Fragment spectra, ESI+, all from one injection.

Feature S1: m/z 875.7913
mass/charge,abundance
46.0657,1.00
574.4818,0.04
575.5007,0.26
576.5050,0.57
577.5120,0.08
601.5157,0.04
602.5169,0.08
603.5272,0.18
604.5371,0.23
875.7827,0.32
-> Ion formula C55H104NO6+; adduct and structure open. Class: Glycerolipids. The selected precursor is its M+1 isotope peak. (p = 0.98).

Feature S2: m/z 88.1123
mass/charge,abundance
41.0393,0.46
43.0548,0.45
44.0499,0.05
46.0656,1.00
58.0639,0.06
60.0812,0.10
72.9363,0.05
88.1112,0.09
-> Ion C5H14N+, likely [M+H]+ of C5H13N; structure open. Class: Organonitrogen compounds. (p = 0.89).
Possible structures for C5H13N [M+H]+ (probability): N-ethylpropan-1-amine, CCCNCC: 16% | N,N-dimethylpropan-1-amine, CCCN(C)C: 8% | N-ethylpropan-2-amine, CCNC(C)C: 4% | methanidyl-methyl-propan-2-ylazanium, [CH2-][NH+](C)C(C)C: 3% | other: 69%
Assigned peaks: 88.1112: C5H14N+ (precursor) | 60.0812: C3H10N+ | 58.0639: C3H8N+ | 46.0656: C2H8N+ | 44.0499: C2H6N+ | 43.0548: C3H7+ | 41.0393: C3H5+

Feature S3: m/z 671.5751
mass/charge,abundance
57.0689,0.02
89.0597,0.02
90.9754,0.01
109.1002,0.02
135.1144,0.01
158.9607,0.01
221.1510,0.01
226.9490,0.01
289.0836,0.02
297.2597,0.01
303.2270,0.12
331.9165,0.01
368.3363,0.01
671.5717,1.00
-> A weak lead: CE 18:2, C45H76O2, [M+Na]+. (p = 0.58).
Assigned peaks: 671.5717: C45H76NaO2+ (precursor) | 303.2270: C18H32NaO2+ | 297.2597: C22H33+ | 109.1002: C8H13+ | 57.0689: C4H9+

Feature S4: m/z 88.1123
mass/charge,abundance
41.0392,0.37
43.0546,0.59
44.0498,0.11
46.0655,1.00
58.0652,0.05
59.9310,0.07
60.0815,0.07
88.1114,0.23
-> Ion C5H14N+, likely [M+H]+ of C5H13N; structure open. Class: Organonitrogen compounds. (p = 0.89).
Possible structures for C5H13N [M+H]+ (probability): N-ethylpropan-1-amine, CCCNCC: 16% | N,N-dimethylpropan-1-amine, CCCN(C)C: 8% | N-ethylpropan-2-amine, CCNC(C)C: 4% | methanidyl-methyl-propan-2-ylazanium, [CH2-][NH+](C)C(C)C: 3% | other: 69%
Assigned peaks: 88.1114: C5H14N+ (precursor) | 60.0815: C3H10N+ | 58.0652: C3H8N+ | 46.0655: C2H8N+ | 44.0498: C2H6N+ | 43.0546: C3H7+ | 41.0392: C3H5+

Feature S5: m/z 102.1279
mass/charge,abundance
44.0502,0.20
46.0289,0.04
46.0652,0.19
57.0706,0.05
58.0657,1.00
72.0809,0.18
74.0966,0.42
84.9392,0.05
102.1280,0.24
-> Likely Triethylamine, CCN(CC)CC (C6H15N, [M+H]+). Class: Organonitrogen compounds. (p = 0.80).
Possible structures for C6H15N [M+H]+ (probability): Triethylamine, CCN(CC)CC: 80% | other: 20%
Assigned peaks: 102.1280: C6H16N+ (precursor) | 74.0966: C4H12N+ | 72.0809: C4H10N+ | 58.0657: C3H8N+ | 57.0706: C4H9+ | 46.0652: C2H8N+ | 44.0502: C2H6N+

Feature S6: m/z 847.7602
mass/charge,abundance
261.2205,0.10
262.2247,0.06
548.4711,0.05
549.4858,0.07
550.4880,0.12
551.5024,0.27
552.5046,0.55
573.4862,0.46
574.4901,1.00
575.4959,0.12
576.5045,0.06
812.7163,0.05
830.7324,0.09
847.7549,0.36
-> Tentative composition C53H100NO6+.

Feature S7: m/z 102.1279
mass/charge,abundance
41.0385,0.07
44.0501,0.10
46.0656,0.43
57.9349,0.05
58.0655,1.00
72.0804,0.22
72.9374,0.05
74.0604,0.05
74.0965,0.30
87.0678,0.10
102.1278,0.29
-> Likely Triethylamine, CCN(CC)CC (C6H15N, [M+H]+). Class: Organonitrogen compounds. (p = 0.80).
Possible structures for C6H15N [M+H]+ (probability): Triethylamine, CCN(CC)CC: 80% | other: 20%
Assigned peaks: 102.1278: C6H16N+ (precursor) | 74.0965: C4H12N+ | 72.0804: C4H10N+ | 58.0655: C3H8N+ | 46.0656: C2H8N+ | 44.0501: C2H6N+ | 41.0385: C3H5+

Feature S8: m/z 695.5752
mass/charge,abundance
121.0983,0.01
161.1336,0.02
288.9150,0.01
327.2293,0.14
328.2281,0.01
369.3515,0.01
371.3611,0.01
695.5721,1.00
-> Likely the lipid CE 20:4 (C47H76O2, [M+Na]+). (p = 0.78).
Assigned peaks: 695.5721: C47H76NaO2+ (precursor) | 161.1336: C12H17+

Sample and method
Species: Homo sapiens
Instrument: 6545 Q-TOF LC/MS
Project: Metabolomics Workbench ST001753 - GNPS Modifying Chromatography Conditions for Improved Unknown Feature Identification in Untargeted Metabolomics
